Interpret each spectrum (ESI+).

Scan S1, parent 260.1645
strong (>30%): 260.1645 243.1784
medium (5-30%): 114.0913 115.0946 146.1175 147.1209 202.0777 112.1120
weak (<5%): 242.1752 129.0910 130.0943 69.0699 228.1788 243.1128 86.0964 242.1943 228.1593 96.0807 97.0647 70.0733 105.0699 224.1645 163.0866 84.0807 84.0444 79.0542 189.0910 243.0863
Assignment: Ion formula C16H22NO2+; adduct and structure open. This scan alone may not settle the call. Eluted at 3.1 min.

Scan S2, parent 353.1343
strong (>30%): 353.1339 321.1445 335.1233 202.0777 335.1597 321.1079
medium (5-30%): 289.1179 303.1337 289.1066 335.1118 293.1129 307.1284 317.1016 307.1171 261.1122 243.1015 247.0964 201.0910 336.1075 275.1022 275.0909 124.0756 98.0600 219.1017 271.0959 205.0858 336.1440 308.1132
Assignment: Ion formula probably C16H21N2O7+. Confidence 0.75. Eluted at 3.1 min.
Assigned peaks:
98.0600 C5H8NO+
124.0756 C7H10NO+
201.0910 C13H13O2+
205.0858 C12H13O3+
219.1017 C13H15O3+
243.1015 C15H15O3+
247.0964 C14H15O4+
261.1122 C15H17O4+ loss of CH4N2O3
275.0909 C15H15O5+ loss of CH6N2O2
275.1022 C14H15N2O4+ loss of C2H6O3
289.1179 C15H17N2O4+ loss of CH2O2 + H2O
293.1129 C14H17N2O5+ loss of C2H4O2
307.1284 C15H19N2O5+ loss of CH2O2
308.1132 C15H18NO6+ loss of CH3NO
321.1079 C15H17N2O6+ loss of CH4O
335.1233 C16H19N2O6+ loss of H2O
336.1075 C16H18NO7+ loss of NH3
353.1339 precursor

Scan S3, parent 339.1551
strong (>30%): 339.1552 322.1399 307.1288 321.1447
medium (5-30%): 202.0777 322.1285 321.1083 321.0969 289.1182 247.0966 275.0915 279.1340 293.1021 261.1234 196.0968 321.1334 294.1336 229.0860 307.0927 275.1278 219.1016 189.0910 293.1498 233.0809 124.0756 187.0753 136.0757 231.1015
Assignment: Ion C16H23N2O6+, likely [M+H]+ of C16H22N2O6; structure open. Confidence 0.88. Eluted at 3.1 min.
Assigned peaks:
124.0756 C7H10NO+
136.0757 C8H10NO+
187.0753 C12H11O2+
189.0910 C12H13O2+
196.0968 C10H14NO3+
219.1016 C13H15O3+
229.0860 C14H13O3+
231.1015 C14H15O3+
233.0809 C13H13O4+
247.0966 C14H15O4+ loss of C2H8N2O2
261.1234 C14H17N2O3+ loss of C2H6O3
275.0915 C15H15O5+ loss of CH8N2O
279.1340 C14H19N2O4+ loss of C2H4O2
289.1182 C15H17N2O4+ loss of CH6O2
293.1021 C15H17O6+ loss of CH6N2
293.1498 C15H21N2O4+ loss of CH2O2
294.1336 C15H20NO5+ loss of CH3NO
307.1288 C15H19N2O5+ loss of CH4O
321.1447 C16H21N2O5+ loss of H2O
322.1285 C16H20NO6+ loss of NH3
339.1552 precursor

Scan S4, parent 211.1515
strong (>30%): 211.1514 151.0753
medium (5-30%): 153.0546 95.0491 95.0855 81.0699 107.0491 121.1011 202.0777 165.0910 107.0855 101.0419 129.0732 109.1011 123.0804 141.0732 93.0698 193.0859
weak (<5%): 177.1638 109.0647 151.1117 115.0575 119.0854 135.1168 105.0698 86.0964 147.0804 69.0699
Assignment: Ion formula probably C13H23S+. Eluted at 3.1 min.

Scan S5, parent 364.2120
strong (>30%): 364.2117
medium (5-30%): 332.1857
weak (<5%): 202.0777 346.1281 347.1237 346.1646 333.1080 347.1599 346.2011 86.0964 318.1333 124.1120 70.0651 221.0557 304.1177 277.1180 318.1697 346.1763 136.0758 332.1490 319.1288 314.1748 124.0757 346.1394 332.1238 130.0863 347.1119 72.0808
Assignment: Ion C20H30NO5+, likely [M+H]+ of C20H29NO5; structure open. Confidence 0.84. Eluted at 3.2 min.
Assigned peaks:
70.0651 C4H8N+
72.0808 C4H10N+
86.0964 C5H12N+
124.0757 C7H10NO+
124.1120 C8H14N+
130.0863 C6H12NO2+
136.0758 C8H10NO+
314.1748 C19H24NO3+ loss of CH6O2
318.1697 C18H24NO4+ loss of C2H6O
332.1857 C19H26NO4+ loss of CH4O
346.2011 C20H28NO4+ loss of H2O
364.2117 precursor

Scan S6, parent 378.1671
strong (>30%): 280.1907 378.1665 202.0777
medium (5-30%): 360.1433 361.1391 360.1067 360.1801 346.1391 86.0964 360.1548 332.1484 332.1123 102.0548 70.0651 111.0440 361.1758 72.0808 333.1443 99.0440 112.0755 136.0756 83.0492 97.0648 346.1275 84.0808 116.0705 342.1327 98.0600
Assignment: Ion formula probably C18H24N3O6+. Another ion of the same compound would help confirm this. Eluted at 3.2 min.

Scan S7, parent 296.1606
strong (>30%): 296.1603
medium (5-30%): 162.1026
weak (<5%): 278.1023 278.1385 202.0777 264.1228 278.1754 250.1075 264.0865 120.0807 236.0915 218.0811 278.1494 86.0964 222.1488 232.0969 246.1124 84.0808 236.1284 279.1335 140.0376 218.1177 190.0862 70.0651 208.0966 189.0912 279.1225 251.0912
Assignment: Ion formula probably C14H22N3O4+. Confidence 0.66. Eluted at 3.2 min.
Assigned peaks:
70.0651 C4H8N+
84.0808 C5H10N+
86.0964 C5H12N+
120.0807 C8H10N+
162.1026 C9H12N3+
189.0912 C12H13O2+
190.0862 C11H12NO2+
208.0966 C11H14NO3+ loss of C3H8N2O
218.0811 C12H12NO3+ loss of C2H10N2O
218.1177 C13H16NO2+ loss of CH6N2O2
222.1488 C13H20NO2+ loss of CH2N2O2
232.0969 C13H14NO3+ loss of CH8N2O
236.0915 C12H14NO4+ loss of C2H8N2
236.1284 C13H18NO3+ loss of CH4N2O
250.1075 C13H16NO4+ loss of CH6N2
278.1494 C14H20N3O3+ loss of H2O
279.1335 C14H19N2O4+ loss of NH3
296.1603 precursor

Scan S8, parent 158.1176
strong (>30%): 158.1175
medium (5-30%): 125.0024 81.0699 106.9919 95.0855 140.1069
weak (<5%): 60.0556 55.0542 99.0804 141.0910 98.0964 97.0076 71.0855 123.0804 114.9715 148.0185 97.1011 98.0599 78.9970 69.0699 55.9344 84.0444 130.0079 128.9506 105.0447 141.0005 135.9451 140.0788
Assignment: Ion formula C8H16NO2+; adduct and structure open. Confidence 0.92. Eluted at 3.2 min.
Assigned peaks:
55.0542 C4H7+
69.0699 C5H9+ loss of C3H7NO2
71.0855 C5H11+ loss of C3H5NO2
81.0699 C6H9+ loss of C2H7NO2
84.0444 C4H6NO+ loss of C4H10O
95.0855 C7H11+ loss of CH5NO2
97.1011 C7H13+ loss of CH3NO2
98.0599 C5H8NO+ loss of C3H8O
98.0964 C6H12N+ loss of C2H4O2
99.0804 C6H11O+ loss of C2H5NO
140.1069 C8H14NO+ loss of H2O
141.0910 C8H13O2+ loss of NH3
158.1175 precursor

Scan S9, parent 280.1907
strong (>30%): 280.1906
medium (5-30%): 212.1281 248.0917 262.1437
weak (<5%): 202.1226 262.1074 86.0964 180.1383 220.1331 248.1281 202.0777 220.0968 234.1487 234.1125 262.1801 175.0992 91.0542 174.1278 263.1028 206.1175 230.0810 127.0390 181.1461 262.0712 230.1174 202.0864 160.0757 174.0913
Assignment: Ion formula probably C16H26NO3+. Confidence 0.72. Eluted at 3.2 min.
Assigned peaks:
86.0964 C5H12N+
91.0542 C7H7+
127.0390 C6H7O3+
174.1278 C12H16N+
175.0992 C11H13NO+•
180.1383 C11H18NO+
202.1226 C13H16NO+ loss of C3H10O2
206.1175 C12H16NO2+ loss of C4H10O
212.1281 C11H18NO3+ loss of C5H8
220.1331 C13H18NO2+ loss of C3H8O
234.1487 C14H20NO2+ loss of C2H6O
262.1801 C16H24NO2+ loss of H2O
280.1906 precursor

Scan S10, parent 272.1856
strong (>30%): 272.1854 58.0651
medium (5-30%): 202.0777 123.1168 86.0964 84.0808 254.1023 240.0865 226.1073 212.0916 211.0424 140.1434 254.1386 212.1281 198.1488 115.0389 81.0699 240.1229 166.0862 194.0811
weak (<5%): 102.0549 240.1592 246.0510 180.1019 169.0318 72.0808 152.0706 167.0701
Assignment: Ion C14H26NO4+, likely [M+H]+ of C14H25NO4; structure open. Confidence 0.84. Eluted at 3.2 min.
Ranked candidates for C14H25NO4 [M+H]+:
CC1(C)CC(OC(=O)CCCC(=O)O)CC(C)(C)N1, p=7%
COC(=O)CCC(=O)OC1CC(C)(C)NC(C)(C)C1, p=5%
other, p=88%
Assigned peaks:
58.0651 C3H8N+
72.0808 C4H10N+
81.0699 C6H9+
84.0808 C5H10N+
86.0964 C5H12N+
102.0549 C4H8NO2+
115.0389 C5H7O3+
123.1168 C9H15+
140.1434 C9H18N+
198.1488 C11H20NO2+ loss of C3H6O2
212.1281 C11H18NO3+ loss of C3H8O
240.1592 C13H22NO3+ loss of CH4O
272.1854 precursor

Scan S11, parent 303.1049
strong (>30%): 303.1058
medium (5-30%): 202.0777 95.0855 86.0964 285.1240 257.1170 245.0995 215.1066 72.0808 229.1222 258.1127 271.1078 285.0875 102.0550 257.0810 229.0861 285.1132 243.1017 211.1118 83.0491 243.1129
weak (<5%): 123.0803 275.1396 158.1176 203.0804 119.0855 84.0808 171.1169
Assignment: Reads as calcium adduct ion (CaC11H23N2O3S+). Confidence 0.54. Eluted at 3.3 min.

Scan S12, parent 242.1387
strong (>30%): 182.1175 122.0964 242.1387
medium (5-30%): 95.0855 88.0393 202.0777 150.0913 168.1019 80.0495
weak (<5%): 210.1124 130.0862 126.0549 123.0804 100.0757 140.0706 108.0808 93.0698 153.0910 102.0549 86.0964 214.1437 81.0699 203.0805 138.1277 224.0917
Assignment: Tentatively C=C(C)C1CNC(C(=O)OC)C1CC(=O)OC (C12H19NO4, [M+H]+). Class: Carboxylic acids and derivatives. Confidence 0.51. Eluted at 3.3 min.
Ranked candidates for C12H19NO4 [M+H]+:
C=C(C)C1CNC(C(=O)OC)C1CC(=O)OC, p=51%
other, p=49%
Assigned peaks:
80.0495 C5H6N+
88.0393 C3H6NO2+
95.0855 C7H11+
122.0964 C8H12N+
130.0862 C6H12NO2+
150.0913 C9H12NO+ loss of C3H8O3
168.1019 C9H14NO2+ loss of C3H6O2
182.1175 C10H16NO2+ loss of C2H4O2
210.1124 C11H16NO3+ loss of CH4O
242.1387 precursor

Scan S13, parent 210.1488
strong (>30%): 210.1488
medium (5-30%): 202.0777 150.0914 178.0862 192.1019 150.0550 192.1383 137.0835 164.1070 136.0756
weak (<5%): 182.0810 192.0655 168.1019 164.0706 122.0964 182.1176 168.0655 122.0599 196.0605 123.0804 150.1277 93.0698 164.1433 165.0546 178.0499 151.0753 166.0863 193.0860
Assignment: Ion formula probably C12H20NO2+. Confidence 0.84. Eluted at 3.3 min.
Assigned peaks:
93.0698 C7H9+
122.0599 C7H8NO+ loss of C5H12O
122.0964 C8H12N+ loss of C4H8O2
136.0756 C8H10NO+ loss of C4H10O
137.0835 C8H11NO+•
150.0914 C9H12NO+ loss of C3H8O
150.1277 C10H16N+ loss of C2H4O2
151.0753 C9H11O2+ loss of C3H9N
164.1070 C10H14NO+ loss of C2H6O
164.1433 C11H18N+ loss of CH2O2
166.0863 C9H12NO2+ loss of C3H8
168.1019 C9H14NO2+ loss of C3H6
182.1176 C10H16NO2+ loss of C2H4
192.1383 C12H18NO+ loss of H2O
210.1488 precursor

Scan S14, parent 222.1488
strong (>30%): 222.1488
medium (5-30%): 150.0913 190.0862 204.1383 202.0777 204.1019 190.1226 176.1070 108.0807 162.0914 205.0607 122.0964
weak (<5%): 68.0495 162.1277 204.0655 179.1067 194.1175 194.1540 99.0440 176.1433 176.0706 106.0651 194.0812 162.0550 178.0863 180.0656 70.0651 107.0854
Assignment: Ion formula C13H20NO2+; adduct and structure open. This scan alone may not settle the call. Confidence 0.97. Eluted at 3.3 min.
Assigned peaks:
68.0495 C4H6N+
70.0651 C4H8N+
99.0440 C5H7O2+
106.0651 C7H8N+
107.0854 C8H11+
108.0807 C7H10N+
122.0964 C8H12N+
150.0913 C9H12NO+ loss of C4H8O
162.0914 C10H12NO+ loss of C3H8O
162.1277 C11H16N+ loss of C2H4O2
176.1070 C11H14NO+ loss of C2H6O
176.1433 C12H18N+ loss of CH2O2
178.0863 C10H12NO2+ loss of C3H8
179.1067 C11H15O2+ loss of C2H5N
190.1226 C12H16NO+ loss of CH4O
194.1175 C11H16NO2+ loss of C2H4
194.1540 C12H20NO+ loss of CO
204.1383 C13H18NO+ loss of H2O
222.1488 precursor

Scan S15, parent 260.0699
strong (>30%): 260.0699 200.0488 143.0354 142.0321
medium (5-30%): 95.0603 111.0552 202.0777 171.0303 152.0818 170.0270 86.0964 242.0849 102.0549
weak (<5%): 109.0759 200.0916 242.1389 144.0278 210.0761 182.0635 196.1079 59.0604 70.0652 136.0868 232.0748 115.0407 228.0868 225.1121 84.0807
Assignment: Ion C9H14N3O4S+, likely [M+H]+ of C9H13N3O4S; structure open. Confidence 0.72. Eluted at 3.3 min.
Assigned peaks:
59.0604 C2H7N2+
70.0652 C4H8N+
84.0807 C5H10N+
86.0964 C5H12N+
95.0603 C5H7N2+
102.0549 C4H8NO2+
109.0759 C6H9N2+
111.0552 C5H7N2O+
136.0868 C7H10N3+
142.0321 C6H8NOS+
152.0818 C7H10N3O+
170.0270 C7H8NO2S+ loss of C2H6N2O2
196.1079 C9H14N3O2+ loss of O2S
200.0488 C7H10N3O2S+ loss of C2H4O2
200.0916 C9H14NO4+ loss of N2S
232.0748 C8H14N3O3S+ loss of CO
260.0699 precursor

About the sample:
Source given for the study: environmental samples
Material: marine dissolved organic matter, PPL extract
Method: laboratory 19
Extract: PPL solid-phase extraction
Title: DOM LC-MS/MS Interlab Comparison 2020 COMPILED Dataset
